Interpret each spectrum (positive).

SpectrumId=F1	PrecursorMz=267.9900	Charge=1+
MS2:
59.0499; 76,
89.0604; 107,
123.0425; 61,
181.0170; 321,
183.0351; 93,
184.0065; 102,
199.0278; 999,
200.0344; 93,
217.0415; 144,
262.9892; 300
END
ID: Probably not a sample metabolite as such: iron adduct ion, FeC10H9N2O2Na+. Eluted at 1.9 min.

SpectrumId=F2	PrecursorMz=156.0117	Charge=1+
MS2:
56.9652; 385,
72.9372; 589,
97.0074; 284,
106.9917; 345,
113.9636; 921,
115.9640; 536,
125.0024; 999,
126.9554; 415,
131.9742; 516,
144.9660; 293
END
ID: Reads as inorganic or metal-containing ion. Eluted at 1.9 min.

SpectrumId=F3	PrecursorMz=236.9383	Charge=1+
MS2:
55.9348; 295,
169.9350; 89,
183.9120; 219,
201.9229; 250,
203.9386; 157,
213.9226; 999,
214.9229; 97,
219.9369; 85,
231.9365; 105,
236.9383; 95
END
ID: Reads as inorganic or metal-containing ion. Eluted at 2.0 min.

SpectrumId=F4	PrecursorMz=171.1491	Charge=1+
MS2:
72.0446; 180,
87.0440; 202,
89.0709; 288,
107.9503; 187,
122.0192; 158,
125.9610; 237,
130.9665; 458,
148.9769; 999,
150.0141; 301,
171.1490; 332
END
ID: Best ion formula, uncertain: C9H19N2O+. Some main peaks are unassigned, so the spectrum may be mixed. Eluted at 2.0 min.

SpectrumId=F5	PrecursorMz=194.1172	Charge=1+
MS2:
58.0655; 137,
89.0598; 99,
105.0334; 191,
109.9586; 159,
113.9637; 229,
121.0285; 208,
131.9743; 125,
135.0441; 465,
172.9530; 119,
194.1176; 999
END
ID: C11H16NO2+; most likely C11H15NO2 as [M+H]+. No structure assigned. Eluted at 2.0 min.

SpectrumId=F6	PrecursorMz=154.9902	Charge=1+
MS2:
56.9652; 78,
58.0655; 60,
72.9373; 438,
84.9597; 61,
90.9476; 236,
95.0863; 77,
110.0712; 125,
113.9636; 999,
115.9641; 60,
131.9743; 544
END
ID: Reads as inorganic or metal-containing ion. Eluted at 2.0 min.

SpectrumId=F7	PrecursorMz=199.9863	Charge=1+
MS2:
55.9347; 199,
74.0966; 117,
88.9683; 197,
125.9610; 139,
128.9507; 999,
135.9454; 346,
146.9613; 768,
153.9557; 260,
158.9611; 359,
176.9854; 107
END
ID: Reads as inorganic or metal-containing ion. Eluted at 2.0 min.

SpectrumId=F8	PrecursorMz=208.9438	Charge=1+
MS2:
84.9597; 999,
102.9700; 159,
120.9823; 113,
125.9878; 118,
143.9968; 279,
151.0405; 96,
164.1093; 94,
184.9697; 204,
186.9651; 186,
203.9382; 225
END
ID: Reads as inorganic or metal-containing ion. Eluted at 2.1 min.

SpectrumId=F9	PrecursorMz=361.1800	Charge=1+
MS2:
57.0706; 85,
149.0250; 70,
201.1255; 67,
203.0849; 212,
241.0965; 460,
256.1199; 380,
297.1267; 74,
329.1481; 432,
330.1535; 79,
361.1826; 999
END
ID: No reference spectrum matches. No formula scored well. Fragments with one fitting formula: 57.0706 C4H9+. Eluted at 2.0 min.

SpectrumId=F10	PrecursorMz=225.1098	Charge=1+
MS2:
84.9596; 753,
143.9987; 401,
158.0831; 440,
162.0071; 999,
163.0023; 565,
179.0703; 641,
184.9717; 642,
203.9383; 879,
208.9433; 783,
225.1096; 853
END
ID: Best ion formula, uncertain: C10H18NaO4+. This spectrum alone may not be enough to confirm it. Some main peaks are unassigned, so the spectrum may be mixed. Eluted at 2.0 min.

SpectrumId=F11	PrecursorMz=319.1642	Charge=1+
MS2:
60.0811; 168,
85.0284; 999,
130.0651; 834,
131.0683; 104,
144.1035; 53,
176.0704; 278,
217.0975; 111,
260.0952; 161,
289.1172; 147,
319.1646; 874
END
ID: Likely C[N+](C)(C)CC(CC(=O)[O-])OC(=O)Cc1c[nH]c2ccccc12 (C17H22N2O4, [M+H]+). Eluted at 2.0 min.
Assigned peaks: m/z 60.0811 C3H10N+ protonated trimethylamine; m/z 85.0284 C4H5O2+ acylcarnitine marker; m/z 130.0651 C9H8N+ indolylmethyl (quinolinium); m/z 176.0704 C10H10NO2+ (*OC(=O)Cc1c[nH]c2ccccc12); m/z 217.0975 C12H13N2O2+; m/z 289.1172 C15H17N2O4+; m/z 319.1646 C17H23N2O4+ precursor
Chance of each structure for C17H22N2O4 [M+H]+: C[N+](C)(C)CC(CC(=O)[O-])OC(=O)Cc1c[nH]c2ccccc12 (71%); none of these (29%)

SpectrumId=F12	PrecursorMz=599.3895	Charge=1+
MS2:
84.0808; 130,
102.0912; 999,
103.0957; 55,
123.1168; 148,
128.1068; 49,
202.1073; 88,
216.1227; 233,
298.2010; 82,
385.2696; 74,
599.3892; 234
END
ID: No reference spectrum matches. Candidate ion formulas, none certain: C31H55N2O9+ (score 0.24, explains 80%). Fragments with one fitting formula: 123.1168 C9H15+, 84.0808 C5H10N+. Eluted at 2.0 min.

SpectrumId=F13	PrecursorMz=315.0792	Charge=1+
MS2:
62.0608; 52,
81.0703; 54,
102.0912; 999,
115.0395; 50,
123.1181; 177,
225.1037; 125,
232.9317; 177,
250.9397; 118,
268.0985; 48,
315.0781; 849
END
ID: Likely EDTA, O=C(O)CN(CCN(CC(=O)O)CC(=O)O)CC(=O)O (C10H16N2O8, [M+Na]+). Likely class: Carboxylic acids and derivatives. This scan alone may not settle the call. Eluted at 2.0 min.
Assigned peaks: m/z 62.0608 C2H8NO+; m/z 81.0703 C6H9+; m/z 102.0912 C5H12NO+; m/z 115.0395 C5H7O3+; m/z 315.0781 C10H16N2NaO8+ precursor
Chance of each structure for C10H16N2O8 [M+Na]+: EDTA, O=C(O)CN(CCN(CC(=O)O)CC(=O)O)CC(=O)O (80%); O=CC(O)N(CCN(CC(=O)O)CC(=O)O)CC(=O)O (4%); none of these (16%)

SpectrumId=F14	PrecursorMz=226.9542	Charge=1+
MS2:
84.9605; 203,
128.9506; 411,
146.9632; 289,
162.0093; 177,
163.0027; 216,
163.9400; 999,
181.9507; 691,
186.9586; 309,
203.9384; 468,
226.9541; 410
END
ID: Reads as inorganic or metal-containing ion. Eluted at 2.1 min.

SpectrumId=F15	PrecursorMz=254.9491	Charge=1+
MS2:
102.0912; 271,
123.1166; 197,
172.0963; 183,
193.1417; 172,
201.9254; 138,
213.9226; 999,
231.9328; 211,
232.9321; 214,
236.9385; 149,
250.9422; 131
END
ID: Reads as inorganic or metal-containing ion. This scan alone may not settle the call. Eluted at 2.1 min.

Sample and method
Organism: Homo sapiens
Acquired on: Q Exactive
Preparation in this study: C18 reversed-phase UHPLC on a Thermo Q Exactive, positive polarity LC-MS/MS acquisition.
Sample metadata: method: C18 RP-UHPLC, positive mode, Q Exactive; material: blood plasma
Dataset: ONR HumanStudy
Keywords: Sleep
